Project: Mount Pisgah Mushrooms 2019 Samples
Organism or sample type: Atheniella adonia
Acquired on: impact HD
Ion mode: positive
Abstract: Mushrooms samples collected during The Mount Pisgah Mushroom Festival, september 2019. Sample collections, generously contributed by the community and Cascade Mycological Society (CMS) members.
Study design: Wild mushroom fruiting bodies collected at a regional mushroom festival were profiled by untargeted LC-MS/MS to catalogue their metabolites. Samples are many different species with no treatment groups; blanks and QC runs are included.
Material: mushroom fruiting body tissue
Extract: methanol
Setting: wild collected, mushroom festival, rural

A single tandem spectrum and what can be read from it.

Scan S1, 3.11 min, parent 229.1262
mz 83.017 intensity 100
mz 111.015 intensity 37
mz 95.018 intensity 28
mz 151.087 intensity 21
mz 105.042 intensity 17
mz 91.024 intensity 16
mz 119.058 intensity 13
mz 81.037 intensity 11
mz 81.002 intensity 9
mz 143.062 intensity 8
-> Unassigned.
